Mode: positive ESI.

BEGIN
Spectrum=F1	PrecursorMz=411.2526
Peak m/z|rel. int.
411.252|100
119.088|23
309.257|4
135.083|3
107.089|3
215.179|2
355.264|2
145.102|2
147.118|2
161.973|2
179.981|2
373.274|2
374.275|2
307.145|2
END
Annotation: [M+Na]+ of C24H36O4; best candidate, uncertain: 3,12-Diketocholanic acid, CC(CCC(=O)O)C1CCC2C3CCC4CC(=O)CCC4(C)C3CC(=O)C12C. Estimated probability 0.55. Retention 342 s.
Structure candidates for C24H36O4 [M+Na]+, most likely first: 55% 3,12-Diketocholanic acid, CC(CCC(=O)O)C1CCC2C3CCC4CC(=O)CCC4(C)C3CC(=O)C12C | 11% 3,7-Diketocholanic acid, CC(CCC(=O)O)C1CCC2C3C(=O)CC4CC(=O)CCC4(C)C3CCC12C | 9% 3,6-Diketocholanic acid, CC(CCC(=O)O)C1CCC2C3CC(=O)C4CC(=O)CCC4(C)C3CCC12C | 25% not listed
Fragment ions: 119.088 C9H11+ | 135.083 C9H11O+ | 145.102 C11H13+ | 147.118 C11H15+ | 411.252 C24H36NaO4+ (precursor)

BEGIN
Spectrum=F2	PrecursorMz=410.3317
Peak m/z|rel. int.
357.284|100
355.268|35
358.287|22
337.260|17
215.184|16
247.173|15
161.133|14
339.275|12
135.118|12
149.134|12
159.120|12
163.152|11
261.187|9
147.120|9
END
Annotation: Composition C24H44NO4+; not identified further. A better scan would help confirm this. Retention 358 s.

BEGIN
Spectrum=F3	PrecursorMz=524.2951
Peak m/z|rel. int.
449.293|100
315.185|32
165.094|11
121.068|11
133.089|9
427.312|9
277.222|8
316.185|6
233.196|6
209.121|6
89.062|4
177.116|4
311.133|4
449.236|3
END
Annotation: Ion C24H46NO9S+, likely [M+NH4]+ of C24H42O9S; structure open. A better scan would help confirm this. Estimated probability 0.80. Retention 365 s.
Structure candidates for C24H42O9S [M+NH4]+, most likely first: 15% CC(C)(C)CC(C)(C)c1ccc(OCCOCCOCCOCCOCCOS(=O)(=O)O)cc1 (in silico) | 85% not listed
Fragment ions: 121.068 C5H13OS+ | 165.094 C10H13O2+ | 209.121 C9H21O3S+ | 233.196 C13H29OS+ | 277.222 C15H33O2S+ | 315.185 C16H27O6+ | 427.312 C24H43O6+ (loss of H3NO3S) | 449.293 C23H45O6S+ (loss of CHNO3)

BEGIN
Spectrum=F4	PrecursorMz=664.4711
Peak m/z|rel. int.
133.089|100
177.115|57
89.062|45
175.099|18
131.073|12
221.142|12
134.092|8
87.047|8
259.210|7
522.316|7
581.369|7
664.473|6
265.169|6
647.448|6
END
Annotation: Ion formula probably C34H66NO11+. Estimated probability 0.69. Retention 368 s.
Fragment ions: 175.099 C8H15O4+ | 177.115 C8H17O4+ | 259.210 C18H27O+ | 647.448 C34H63O11+ (loss of NH3) | 664.473 C34H66NO11+ (precursor)

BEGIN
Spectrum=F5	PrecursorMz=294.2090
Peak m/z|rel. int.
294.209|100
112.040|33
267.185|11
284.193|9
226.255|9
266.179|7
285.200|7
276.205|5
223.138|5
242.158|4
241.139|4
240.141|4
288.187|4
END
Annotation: Neutral losses: C2H4 to 266.179. Tentative formulas, best first: C17H28NO3+ (49% of fragment height). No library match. Retention 374 s.

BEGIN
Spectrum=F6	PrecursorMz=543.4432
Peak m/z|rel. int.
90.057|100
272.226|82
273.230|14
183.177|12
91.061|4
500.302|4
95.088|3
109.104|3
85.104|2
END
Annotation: Ion formula probably C30H59N2O6+. A better scan would help confirm this. Retention 382 s.

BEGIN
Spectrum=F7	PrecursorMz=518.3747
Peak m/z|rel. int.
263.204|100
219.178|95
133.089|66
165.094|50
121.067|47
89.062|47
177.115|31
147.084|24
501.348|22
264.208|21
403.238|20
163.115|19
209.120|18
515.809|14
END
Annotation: Ion formula probably C27H52NO8+. Class: Benzene and substituted derivatives. A better scan would help confirm this. Estimated probability 0.90. Retention 384 s.
Fragment ions: 163.115 C11H15O+ | 209.120 C12H17O3+ | 219.178 C15H23O+ | 263.204 C17H27O2+ | 403.238 C20H35O8+ | 501.348 C27H49O8+ (loss of NH3)

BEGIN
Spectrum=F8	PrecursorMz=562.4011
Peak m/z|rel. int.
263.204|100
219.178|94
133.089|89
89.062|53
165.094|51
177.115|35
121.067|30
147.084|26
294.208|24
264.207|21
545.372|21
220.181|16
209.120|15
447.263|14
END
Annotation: Ion formula probably C29H56NO9+. A better scan would help confirm this. Estimated probability 0.89. Retention 384 s.
Fragment ions: 121.067 C8H9O+ | 177.115 C8H17O4+ | 209.120 C12H17O3+ | 219.178 C15H23O+ | 263.204 C17H27O2+ | 294.208 C17H28NO3+ | 447.263 C22H39O9+ | 545.372 C29H53O9+ (loss of NH3)

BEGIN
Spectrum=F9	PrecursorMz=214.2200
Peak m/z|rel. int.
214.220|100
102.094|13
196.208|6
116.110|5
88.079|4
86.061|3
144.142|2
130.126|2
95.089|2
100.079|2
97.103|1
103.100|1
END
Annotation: Low-mass fragments fit 97.103 C7H13+. No formula scored well. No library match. Retention 385 s.

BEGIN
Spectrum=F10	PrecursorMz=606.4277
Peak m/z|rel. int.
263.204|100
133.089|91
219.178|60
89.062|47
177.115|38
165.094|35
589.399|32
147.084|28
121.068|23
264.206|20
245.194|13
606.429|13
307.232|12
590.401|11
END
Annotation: Composition C31H60NO10+; not identified further. A better scan would help confirm this. Estimated probability 0.92. Retention 387 s.
Fragment ions: 89.062 C4H9O2+ | 177.115 C8H17O4+ | 245.194 C17H25O+ | 263.204 C17H27O2+ | 589.399 C31H57O10+ (loss of NH3) | 606.429 C31H60NO10+ (precursor)

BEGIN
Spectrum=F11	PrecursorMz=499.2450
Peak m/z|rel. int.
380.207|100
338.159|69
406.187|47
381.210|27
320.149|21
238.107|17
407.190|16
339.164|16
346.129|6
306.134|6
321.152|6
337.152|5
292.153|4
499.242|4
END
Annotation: [M+H]+ of C31H31FN2O3; best candidate, uncertain: CC(C)c1c(C(=O)Nc2ccccc2)c(-c2ccccc2)c(-c2ccc(F)cc2)n1CCCCC(=O)O. A better scan would help confirm this. Estimated probability 0.55. Retention 388 s.
Structure candidates for C31H31FN2O3 [M+H]+, most likely first: 55% CC(C)c1c(C(=O)Nc2ccccc2)c(-c2ccccc2)c(-c2ccc(F)cc2)n1CCCCC(=O)O | 45% not listed
Fragment ions: 292.153 C20H19FN+ | 346.129 C22H17FNO2+ | 499.242 C31H32FN2O3+ (precursor)

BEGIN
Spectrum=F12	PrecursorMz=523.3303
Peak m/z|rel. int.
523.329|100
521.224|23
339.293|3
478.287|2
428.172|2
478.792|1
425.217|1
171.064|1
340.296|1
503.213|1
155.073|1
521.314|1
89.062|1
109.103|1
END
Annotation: Composition C27H48NaO8+; not identified further. This ion alone may not settle the call. Retention 389 s.

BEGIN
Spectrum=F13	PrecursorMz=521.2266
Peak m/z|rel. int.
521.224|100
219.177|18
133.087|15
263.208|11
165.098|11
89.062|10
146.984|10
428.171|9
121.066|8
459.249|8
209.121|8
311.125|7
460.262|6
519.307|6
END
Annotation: Ion formula probably C31H31FN2NaO3+. This ion alone may not settle the call. Retention 390 s.

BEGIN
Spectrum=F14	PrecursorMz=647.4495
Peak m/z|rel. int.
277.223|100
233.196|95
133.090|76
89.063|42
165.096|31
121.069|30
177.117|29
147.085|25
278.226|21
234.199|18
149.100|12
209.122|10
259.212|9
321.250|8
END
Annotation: Ion formula probably C33H63N2O10+. This ion alone may not settle the call. Retention 394 s.

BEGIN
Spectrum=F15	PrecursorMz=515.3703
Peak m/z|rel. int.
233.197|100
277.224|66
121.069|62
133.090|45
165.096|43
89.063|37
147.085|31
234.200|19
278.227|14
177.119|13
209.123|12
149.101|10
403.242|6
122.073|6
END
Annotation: Ion formula probably C27H51N2O7+. This ion alone may not settle the call. Retention 396 s.

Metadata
Source: Homo sapiens
Acquired on: maXis
Preparation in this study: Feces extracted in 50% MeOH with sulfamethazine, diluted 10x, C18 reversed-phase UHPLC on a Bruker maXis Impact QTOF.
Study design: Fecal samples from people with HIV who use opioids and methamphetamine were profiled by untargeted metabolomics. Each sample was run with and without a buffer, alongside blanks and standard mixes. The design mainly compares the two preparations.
Material: feces
Clinical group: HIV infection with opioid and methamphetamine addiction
Treatment: with buffer
Method: C18 RP-UHPLC, Bruker maXis Impact
Extract: 50% methanol
Data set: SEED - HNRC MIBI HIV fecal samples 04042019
